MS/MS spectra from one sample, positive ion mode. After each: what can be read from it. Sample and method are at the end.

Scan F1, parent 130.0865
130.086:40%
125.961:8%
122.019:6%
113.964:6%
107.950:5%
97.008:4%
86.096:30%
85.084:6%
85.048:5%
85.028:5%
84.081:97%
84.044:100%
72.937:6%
[M+H]+ of C6H11NO2; best candidate, uncertain: Pipecolic acid, O=C(O)C1CCCCN1. Class: Carboxylic acids and derivatives. RT 0.3 min.
Chance of each structure for C6H11NO2 [M+H]+: Pipecolic acid, O=C(O)C1CCCCN1, p=66%; other, p=34%
Peaks: 130.086 = C6H12NO2+ (precursor); 86.096 = C5H12N+ (loss of CO2); 85.028 = C4H5O2+ (loss of C2H7N); 84.081 = C5H10N+ (loss of CH2O2); 84.044 = C4H6NO+ (loss of C2H6O)

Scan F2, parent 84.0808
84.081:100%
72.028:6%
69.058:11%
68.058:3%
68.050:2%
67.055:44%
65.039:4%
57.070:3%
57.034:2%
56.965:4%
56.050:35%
Ion C5H10N+, likely [M+H]+ of C5H9N; structure open. RT 0.3 min.
Peaks: 84.081 = C5H10N+ (precursor); 68.050 = C4H6N+ (loss of CH4); 67.055 = C5H7+ (loss of NH3); 57.070 = C4H9+ (loss of HCN); 56.050 = C3H6N+ (loss of C2H4)

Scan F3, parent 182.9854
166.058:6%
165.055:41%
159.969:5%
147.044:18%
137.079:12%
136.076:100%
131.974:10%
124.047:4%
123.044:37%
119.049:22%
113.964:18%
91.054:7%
Likely iron adduct ion: FeC5H7N2O2+. A better scan would help confirm this. RT 0.3 min.

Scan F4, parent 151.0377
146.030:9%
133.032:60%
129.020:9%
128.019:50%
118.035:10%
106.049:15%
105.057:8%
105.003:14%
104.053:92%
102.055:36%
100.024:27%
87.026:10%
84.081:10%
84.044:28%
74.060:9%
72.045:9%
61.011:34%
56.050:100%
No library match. No confident formula. Low-mass fragments fit 102.055 C4H8NO2+, 84.081 C5H10N+, 74.060 C3H8NO+, 72.045 C3H6NO+. RT 0.3 min.

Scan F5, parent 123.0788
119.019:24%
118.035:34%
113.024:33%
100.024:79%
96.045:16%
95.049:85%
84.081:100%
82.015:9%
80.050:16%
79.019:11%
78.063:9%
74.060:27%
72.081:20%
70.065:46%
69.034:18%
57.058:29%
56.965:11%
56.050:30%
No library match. No confident formula. Low-mass fragments fit 80.050 C5H6N+, 72.081 C4H10N+, 70.065 C4H8N+, 56.050 C3H6N+. Commonly read as 70.065 (proline immonium), though other structures fit. RT 0.3 min.

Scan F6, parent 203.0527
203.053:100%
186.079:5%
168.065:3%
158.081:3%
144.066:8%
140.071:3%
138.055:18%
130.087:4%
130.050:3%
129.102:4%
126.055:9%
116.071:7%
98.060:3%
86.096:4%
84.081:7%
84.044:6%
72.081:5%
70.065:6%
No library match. No confident formula. Low-mass fragments fit 130.050 C5H8NO3+, 84.044 C4H6NO+. Commonly read as 84.044 (glutamate or glutamine fragment), though other structures fit. RT 0.3 min.

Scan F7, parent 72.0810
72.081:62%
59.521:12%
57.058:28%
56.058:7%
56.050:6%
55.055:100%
Ion formula probably C4H10N+. May be an in-source fragment. RT 0.3 min.
Peaks: 72.081 = C4H10N+ (precursor); 56.050 = C3H6N+ (loss of CH4); 55.055 = C4H7+ (loss of NH3)

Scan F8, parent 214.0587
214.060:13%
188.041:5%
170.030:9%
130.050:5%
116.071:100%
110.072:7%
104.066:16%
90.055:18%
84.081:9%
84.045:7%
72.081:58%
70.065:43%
Likely Citrulline, NC(=O)NCCCC(N)C(=O)O (C6H13N3O3, [M+K]+). Class: Carboxylic acids and derivatives. RT 0.3 min.
Chance of each structure for C6H13N3O3 [M+K]+: Citrulline, NC(=O)NCCCC(N)C(=O)O, p=83%; other, p=17%
Peaks: 214.060 = C6H13KN3O3+ (precursor); 130.050 = C5H8NO3+ (loss of CH5KN2); 116.071 = C5H10NO2+ (loss of CH3KN2O); 110.072 = C5H8N3+ (loss of CH5KO3); 90.055 = C3H8NO2+ (loss of C3H5KN2O); 84.081 = C5H10N+ (loss of CH3KN2O3); 84.045 = C4H6NO+ (loss of C2H7KN2O2); 72.081 = C4H10N+ (loss of C2H3KN2O3); 70.065 = C4H8N+ (loss of C2H5KN2O3)

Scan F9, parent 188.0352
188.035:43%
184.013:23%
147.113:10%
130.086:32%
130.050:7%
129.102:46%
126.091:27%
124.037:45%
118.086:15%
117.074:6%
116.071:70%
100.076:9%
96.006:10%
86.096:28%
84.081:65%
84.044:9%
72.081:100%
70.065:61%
[M+Na]+ of C5H11NO3S; best candidate, uncertain: Methionine sulfoxide, C[S+]([O-])CCC(N)C(=O)O. RT 0.3 min.
Chance of each structure for C5H11NO3S [M+Na]+: Methionine sulfoxide, C[S+]([O-])CCC(N)C(=O)O, p=59%; other, p=41%
Peaks: 188.035 = C5H11NNaO3S+ (precursor); 130.050 = C5H8NO3+ (loss of H3NaS); 124.037 = C4H7NNaO2+ (loss of CH4OS); 116.071 = C5H10NO2+ (loss of HNaOS); 100.076 = C5H10NO+ (loss of HNaO2S); 96.006 = C2H3NNaO2+ (loss of C3H8OS); 84.081 = C5H10N+ (loss of HNaO3S); 84.044 = C4H6NO+ (loss of CH5NaO2S); 72.081 = C4H10N+ (loss of CHNaO3S); 70.065 = C4H8N+ (loss of CH3NaO3S)

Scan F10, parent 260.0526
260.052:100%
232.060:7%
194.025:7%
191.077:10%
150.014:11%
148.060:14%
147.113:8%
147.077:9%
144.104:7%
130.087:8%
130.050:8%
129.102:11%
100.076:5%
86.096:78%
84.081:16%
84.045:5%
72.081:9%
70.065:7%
Ion formula probably C8H15KNO6+. This ion alone may not settle the call. RT 0.3 min.
Peaks: 260.052 = C8H15KNO6+ (precursor); 148.060 = C5H10NO4+ (loss of C3H5KO2); 130.087 = C6H12NO2+ (loss of C2H3KO4); 130.050 = C5H8NO3+ (loss of C3H7KO3); 100.076 = C5H10NO+ (loss of C3H5KO5); 86.096 = C5H12N+ (loss of C3H3KO6); 84.081 = C5H10N+ (loss of C3H5KO6); 84.045 = C4H6NO+ (loss of C4H9KO5); 72.081 = C4H10N+ (loss of C4H5KO6); 70.065 = C4H8N+ (loss of C4H7KO6)

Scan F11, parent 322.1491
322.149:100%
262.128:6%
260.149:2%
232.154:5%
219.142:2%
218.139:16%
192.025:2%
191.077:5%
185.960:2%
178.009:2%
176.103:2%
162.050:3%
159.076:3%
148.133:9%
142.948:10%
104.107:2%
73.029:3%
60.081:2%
Ion formula probably C13H24NO8+. RT 0.3 min.
Peaks: 322.149 = C13H24NO8+ (precursor); 262.128 = C11H20NO6+ (loss of C2H4O2); 260.149 = C12H22NO5+ (loss of CH2O3); 232.154 = C11H22NO4+ (loss of C2H2O4); 218.139 = C10H20NO4+ (loss of C3H4O4); 148.133 = C7H18NO2+ (loss of C6H6O6); 104.107 = C5H14NO+; 73.029 = C3H5O2+; 60.081 = C3H10N+

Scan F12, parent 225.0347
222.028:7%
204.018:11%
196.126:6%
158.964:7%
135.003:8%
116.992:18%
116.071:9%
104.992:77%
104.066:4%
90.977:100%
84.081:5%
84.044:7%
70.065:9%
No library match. No confident formula. Low-mass fragments fit 84.044 C4H6NO+. RT 0.3 min.

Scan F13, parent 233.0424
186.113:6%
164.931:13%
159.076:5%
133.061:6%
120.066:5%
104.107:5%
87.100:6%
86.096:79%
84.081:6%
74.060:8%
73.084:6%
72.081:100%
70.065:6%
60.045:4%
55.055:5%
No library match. No confident formula. Low-mass fragments fit 84.081 C5H10N+, 74.060 C3H8NO+, 72.081 C4H10N+, 70.065 C4H8N+. RT 0.3 min.

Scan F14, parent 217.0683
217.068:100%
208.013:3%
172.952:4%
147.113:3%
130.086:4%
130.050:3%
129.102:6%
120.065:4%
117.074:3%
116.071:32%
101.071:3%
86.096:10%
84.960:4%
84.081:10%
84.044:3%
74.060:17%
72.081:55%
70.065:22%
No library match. No confident formula. Low-mass fragments fit 84.044 C4H6NO+, 74.060 C3H8NO+, 70.065 C4H8N+. Commonly read as 70.065 (proline immonium), though other structures fit. RT 0.4 min.

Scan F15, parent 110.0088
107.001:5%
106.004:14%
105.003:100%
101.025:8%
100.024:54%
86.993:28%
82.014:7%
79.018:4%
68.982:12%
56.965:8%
Likely magnesium adduct ion: MgC3H4NO2+. RT 0.4 min.

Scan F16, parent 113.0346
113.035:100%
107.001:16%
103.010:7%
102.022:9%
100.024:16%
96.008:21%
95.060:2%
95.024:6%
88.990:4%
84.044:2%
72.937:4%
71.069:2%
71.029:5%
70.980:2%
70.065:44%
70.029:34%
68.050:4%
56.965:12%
The ion is C4H5N2O2+. RT 0.4 min.

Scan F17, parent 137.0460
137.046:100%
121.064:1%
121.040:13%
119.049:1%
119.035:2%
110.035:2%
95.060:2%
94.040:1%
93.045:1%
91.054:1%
Ion C5H5N4O+, likely [M+H]+ of C5H4N4O; structure open. RT 0.4 min.

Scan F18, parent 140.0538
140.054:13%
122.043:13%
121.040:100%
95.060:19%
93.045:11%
Likely Urocanic acid, O=C(O)C=Cc1cnc[nH]1 (C6H6N2O2, [M+H]+). Class: Azoles. The selected precursor is its M+1 isotope peak. RT 0.4 min.

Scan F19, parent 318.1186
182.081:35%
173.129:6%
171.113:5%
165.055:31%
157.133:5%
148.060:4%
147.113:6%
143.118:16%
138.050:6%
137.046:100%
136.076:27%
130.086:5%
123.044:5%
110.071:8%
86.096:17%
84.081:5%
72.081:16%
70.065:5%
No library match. No confident formula. Low-mass fragments fit 147.113 C6H15N2O2+, 86.096 C5H12N+, 72.081 C4H10N+, 70.065 C4H8N+. Commonly read as 86.096 (leucine or isoleucine immonium), though other structures fit. RT 0.4 min.

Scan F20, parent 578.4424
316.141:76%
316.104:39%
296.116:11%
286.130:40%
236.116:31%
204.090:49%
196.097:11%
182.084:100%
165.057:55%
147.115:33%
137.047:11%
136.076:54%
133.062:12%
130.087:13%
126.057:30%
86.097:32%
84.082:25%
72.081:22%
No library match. No confident formula. Low-mass fragments fit 130.087 C6H12NO2+, 86.097 C5H12N+, 84.082 C5H10N+, 72.081 C4H10N+. Commonly read as 86.097 (leucine or isoleucine immonium), 84.082 (lysine or pipecolate immonium), though other structures fit. RT 0.4 min.

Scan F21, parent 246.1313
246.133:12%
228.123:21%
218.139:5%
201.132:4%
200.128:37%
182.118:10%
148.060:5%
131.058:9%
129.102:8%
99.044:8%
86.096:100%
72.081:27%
Ion C11H20NO5+, likely [M+H]+ of C11H19NO5; structure open. RT 0.4 min.
Peaks: 246.133 = C11H20NO5+ (precursor); 228.123 = C11H18NO4+ (loss of H2O); 218.139 = C10H20NO4+ (loss of CO); 200.128 = C10H18NO3+ (loss of CH2O2); 182.118 = C10H16NO2+ (loss of CH2O2 + H2O); 148.060 = C5H10NO4+ (loss of C6H10O); 99.044 = C5H7O2+ (loss of C6H13NO3); 86.096 = C5H12N+ (loss of C6H8O5); 72.081 = C4H10N+ (loss of C7H10O5)

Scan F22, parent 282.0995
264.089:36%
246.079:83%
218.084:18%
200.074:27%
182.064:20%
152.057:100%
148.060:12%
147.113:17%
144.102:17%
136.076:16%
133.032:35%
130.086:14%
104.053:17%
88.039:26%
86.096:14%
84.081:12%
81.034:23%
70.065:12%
Ion C10H20NO6S+, likely [M+H]+ of C10H19NO6S; structure open. RT 0.5 min.
Chance of each structure for C10H19NO6S [M+H]+: CSCCC(NC(=O)C(O)CC(O)CO)C(=O)O (in silico), p=8%; CSCCC(NCC(=O)C(O)C(O)CO)C(=O)O, p=5%; other, p=87%
Peaks: 264.089 = C10H18NO5S+ (loss of H2O); 246.079 = C10H16NO4S+ (loss of 2 H2O); 218.084 = C9H16NO3S+ (loss of CH2O2 + H2O); 200.074 = C9H14NO2S+ (loss of CH6O4); 182.064 = C9H12NOS+ (loss of CH8O5); 148.060 = C5H10NO4+ (loss of C5H10O2S); 144.102 = C7H14NO2+ (loss of C3H6O4S); 136.076 = C8H10NO+ (loss of C2H10O5S); 133.032 = C5H9O2S+ (loss of C5H11NO4); 130.086 = C6H12NO2+ (loss of C4H8O4S); 104.053 = C4H10NS+ (loss of C6H10O6); 88.039 = C3H6NO2+ (loss of C7H14O4S); 86.096 = C5H12N+ (loss of C5H8O6S); 84.081 = C5H10N+ (loss of C5H10O6S); 81.034 = C5H5O+; 70.065 = C4H8N+

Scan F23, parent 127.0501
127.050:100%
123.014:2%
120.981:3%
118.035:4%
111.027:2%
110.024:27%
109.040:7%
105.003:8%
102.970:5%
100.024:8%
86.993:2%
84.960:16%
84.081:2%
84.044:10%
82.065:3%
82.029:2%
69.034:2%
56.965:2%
Likely Thymine, Cc1cnc(O)nc1O (C5H6N2O2, [M+H]+). RT 0.5 min.

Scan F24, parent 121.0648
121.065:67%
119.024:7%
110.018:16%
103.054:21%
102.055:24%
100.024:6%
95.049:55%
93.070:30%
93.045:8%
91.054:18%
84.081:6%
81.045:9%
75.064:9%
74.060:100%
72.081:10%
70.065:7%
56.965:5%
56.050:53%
Ion formula probably C8H9O+. RT 0.5 min.

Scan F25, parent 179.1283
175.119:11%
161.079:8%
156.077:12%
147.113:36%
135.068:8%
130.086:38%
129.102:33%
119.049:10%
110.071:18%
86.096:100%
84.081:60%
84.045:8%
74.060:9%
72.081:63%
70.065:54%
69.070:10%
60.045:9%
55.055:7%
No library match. Ranked ion formulas (unconfirmed): C9H15N4+ (53% of fragment height). Low-mass fragments fit 86.096 C5H12N+, 84.081 C5H10N+, 72.081 C4H10N+, 70.065 C4H8N+. Commonly read as 86.096 (leucine or isoleucine immonium), 84.081 (lysine or pipecolate immonium), 70.065 (proline immonium), though other structures fit. RT 0.5 min.

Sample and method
Source: Mus musculus
MS platform: Q-Exactive
Study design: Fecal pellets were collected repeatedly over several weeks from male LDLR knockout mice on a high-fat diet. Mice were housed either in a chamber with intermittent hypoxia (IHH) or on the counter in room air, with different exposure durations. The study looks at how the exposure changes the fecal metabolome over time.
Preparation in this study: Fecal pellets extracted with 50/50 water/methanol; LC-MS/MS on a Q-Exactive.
Treatment: room air control
Cage: 12
Medium: high-fat diet
Extract: 50/50 water/methanol
Dose: 4 weeks
Time: collection 7
Setting: On counter
Genotype: LDLR knockout
Latitude and longitude as deposited: 32.84 N, 117.26 W
Material: feces
Title: Mouse Fecal Metabolites
